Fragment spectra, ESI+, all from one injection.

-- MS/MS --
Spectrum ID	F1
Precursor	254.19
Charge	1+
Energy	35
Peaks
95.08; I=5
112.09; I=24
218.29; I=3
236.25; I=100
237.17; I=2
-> Tentative composition C13H24N3O2+. This spectrum alone may not be enough to confirm it. RT = 3.7 min

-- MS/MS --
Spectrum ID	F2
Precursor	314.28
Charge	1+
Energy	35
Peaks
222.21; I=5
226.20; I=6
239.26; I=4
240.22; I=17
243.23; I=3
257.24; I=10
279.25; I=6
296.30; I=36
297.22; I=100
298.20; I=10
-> Tentative composition C17H36N3O2+. This spectrum alone may not be enough to confirm it. RT = 3.8 min

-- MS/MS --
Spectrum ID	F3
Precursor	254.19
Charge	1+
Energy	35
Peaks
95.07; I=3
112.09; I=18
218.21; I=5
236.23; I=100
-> Tentative composition C13H24N3O2+. This spectrum alone may not be enough to confirm it. RT = 3.6 min

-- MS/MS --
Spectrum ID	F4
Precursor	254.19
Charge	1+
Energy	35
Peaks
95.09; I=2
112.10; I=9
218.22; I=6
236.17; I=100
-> Tentative composition C13H24N3O2+. This spectrum alone may not be enough to confirm it. RT = 3.5 min

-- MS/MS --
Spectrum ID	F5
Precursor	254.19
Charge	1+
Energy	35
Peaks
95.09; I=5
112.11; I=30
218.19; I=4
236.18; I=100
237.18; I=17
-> Tentative composition C13H24N3O2+. This spectrum alone may not be enough to confirm it. RT = 3.6 min

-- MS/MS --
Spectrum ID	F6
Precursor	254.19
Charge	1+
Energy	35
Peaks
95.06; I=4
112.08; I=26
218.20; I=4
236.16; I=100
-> Tentative composition C13H24N3O2+. This spectrum alone may not be enough to confirm it. RT = 3.7 min

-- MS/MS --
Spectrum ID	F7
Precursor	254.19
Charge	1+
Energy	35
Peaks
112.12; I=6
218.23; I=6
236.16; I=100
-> Tentative composition C13H24N3O2+. This spectrum alone may not be enough to confirm it. RT = 3.5 min

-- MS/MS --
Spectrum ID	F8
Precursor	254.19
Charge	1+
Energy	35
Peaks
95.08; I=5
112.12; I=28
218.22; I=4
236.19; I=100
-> Tentative composition C13H24N3O2+. This spectrum alone may not be enough to confirm it. RT = 3.7 min

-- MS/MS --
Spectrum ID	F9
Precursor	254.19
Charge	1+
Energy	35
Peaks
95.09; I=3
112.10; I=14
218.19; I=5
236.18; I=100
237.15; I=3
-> Tentative composition C13H24N3O2+. This spectrum alone may not be enough to confirm it. RT = 3.5 min

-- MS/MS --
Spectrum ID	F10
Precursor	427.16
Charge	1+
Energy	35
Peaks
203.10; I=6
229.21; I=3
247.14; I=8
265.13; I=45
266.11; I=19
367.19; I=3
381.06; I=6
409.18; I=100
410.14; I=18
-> Tentative composition C18H28NaO10+. This spectrum alone may not be enough to confirm it. RT = 3.7 min

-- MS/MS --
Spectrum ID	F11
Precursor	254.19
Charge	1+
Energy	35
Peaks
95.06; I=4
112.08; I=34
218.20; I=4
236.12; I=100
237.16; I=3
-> Tentative composition C13H24N3O2+. This spectrum alone may not be enough to confirm it. RT = 3.7 min

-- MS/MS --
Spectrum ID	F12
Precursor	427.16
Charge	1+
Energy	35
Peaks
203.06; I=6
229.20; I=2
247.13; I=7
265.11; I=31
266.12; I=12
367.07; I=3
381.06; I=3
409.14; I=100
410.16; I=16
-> Tentative composition C18H28NaO10+. This spectrum alone may not be enough to confirm it. RT = 3.7 min

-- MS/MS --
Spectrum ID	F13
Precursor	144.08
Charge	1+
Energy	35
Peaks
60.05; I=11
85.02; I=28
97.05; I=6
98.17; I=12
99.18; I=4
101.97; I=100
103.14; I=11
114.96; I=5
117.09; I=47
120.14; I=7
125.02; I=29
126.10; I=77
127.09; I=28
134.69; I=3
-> Tentative composition C10H10N+. This spectrum alone may not be enough to confirm it. RT = 3.8 min

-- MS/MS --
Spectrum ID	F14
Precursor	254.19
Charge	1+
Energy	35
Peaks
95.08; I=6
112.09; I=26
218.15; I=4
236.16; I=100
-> Tentative composition C13H24N3O2+. This spectrum alone may not be enough to confirm it. RT = 3.7 min

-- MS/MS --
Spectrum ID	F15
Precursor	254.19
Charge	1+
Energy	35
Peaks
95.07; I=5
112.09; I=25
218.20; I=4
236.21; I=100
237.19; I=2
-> Tentative composition C13H24N3O2+. This spectrum alone may not be enough to confirm it. RT = 3.7 min

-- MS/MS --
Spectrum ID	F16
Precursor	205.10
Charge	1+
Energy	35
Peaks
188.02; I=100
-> Tentative composition C11H13N2O2+. This spectrum alone may not be enough to confirm it. RT = 3.5 min

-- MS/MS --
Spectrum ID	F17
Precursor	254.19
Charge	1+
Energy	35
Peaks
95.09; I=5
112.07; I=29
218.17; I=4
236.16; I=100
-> Tentative composition C13H24N3O2+. This spectrum alone may not be enough to confirm it. RT = 3.6 min

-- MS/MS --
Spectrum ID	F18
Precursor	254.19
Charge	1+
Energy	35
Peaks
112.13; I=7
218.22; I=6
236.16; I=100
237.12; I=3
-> Tentative composition C13H24N3O2+. This spectrum alone may not be enough to confirm it. RT = 3.5 min

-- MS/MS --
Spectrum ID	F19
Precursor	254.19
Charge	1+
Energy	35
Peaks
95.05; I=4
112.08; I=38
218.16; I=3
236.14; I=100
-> Tentative composition C13H24N3O2+. This spectrum alone may not be enough to confirm it. RT = 3.8 min

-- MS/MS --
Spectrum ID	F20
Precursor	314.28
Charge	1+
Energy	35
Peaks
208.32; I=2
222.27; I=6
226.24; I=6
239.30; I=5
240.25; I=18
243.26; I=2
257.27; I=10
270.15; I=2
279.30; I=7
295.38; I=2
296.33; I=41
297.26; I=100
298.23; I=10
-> Tentative composition C17H36N3O2+. This spectrum alone may not be enough to confirm it. RT = 3.8 min

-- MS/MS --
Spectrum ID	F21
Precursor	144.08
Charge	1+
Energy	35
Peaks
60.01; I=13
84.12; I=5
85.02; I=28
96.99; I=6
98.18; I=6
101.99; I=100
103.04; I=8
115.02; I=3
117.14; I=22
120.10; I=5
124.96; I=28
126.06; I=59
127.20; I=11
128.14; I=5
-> Tentative composition C10H10N+. This spectrum alone may not be enough to confirm it. RT = 3.8 min

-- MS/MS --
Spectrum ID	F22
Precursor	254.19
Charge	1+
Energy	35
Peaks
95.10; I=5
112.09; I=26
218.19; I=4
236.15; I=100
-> Tentative composition C13H24N3O2+. This spectrum alone may not be enough to confirm it. RT = 3.6 min

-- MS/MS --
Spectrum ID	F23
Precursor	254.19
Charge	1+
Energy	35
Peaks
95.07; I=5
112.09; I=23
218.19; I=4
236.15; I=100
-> Tentative composition C13H24N3O2+. This spectrum alone may not be enough to confirm it. RT = 3.6 min

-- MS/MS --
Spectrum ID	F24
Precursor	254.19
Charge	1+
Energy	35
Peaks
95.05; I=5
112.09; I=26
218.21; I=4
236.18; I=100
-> Tentative composition C13H24N3O2+. This spectrum alone may not be enough to confirm it. RT = 3.6 min

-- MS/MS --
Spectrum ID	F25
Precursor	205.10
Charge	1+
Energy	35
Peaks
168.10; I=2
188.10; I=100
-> Tentative composition C11H13N2O2+. This spectrum alone may not be enough to confirm it. RT = 3.6 min

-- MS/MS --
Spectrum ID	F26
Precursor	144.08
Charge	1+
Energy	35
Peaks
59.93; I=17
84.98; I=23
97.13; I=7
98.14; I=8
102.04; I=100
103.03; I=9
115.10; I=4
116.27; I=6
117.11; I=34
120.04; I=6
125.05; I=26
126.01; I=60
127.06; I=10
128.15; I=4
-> Tentative composition C10H10N+. This spectrum alone may not be enough to confirm it. RT = 3.8 min

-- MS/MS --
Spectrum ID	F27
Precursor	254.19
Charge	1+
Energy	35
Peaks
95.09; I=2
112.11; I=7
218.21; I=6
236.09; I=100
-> Tentative composition C13H24N3O2+. This spectrum alone may not be enough to confirm it. RT = 3.5 min

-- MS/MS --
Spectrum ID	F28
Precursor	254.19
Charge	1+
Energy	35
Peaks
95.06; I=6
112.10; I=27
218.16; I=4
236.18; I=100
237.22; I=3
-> Tentative composition C13H24N3O2+. This spectrum alone may not be enough to confirm it. RT = 3.6 min

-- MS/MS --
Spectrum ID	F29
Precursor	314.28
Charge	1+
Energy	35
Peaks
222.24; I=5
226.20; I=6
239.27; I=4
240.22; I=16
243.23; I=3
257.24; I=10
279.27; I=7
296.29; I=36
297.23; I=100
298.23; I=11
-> Tentative composition C17H36N3O2+. This spectrum alone may not be enough to confirm it. RT = 3.8 min
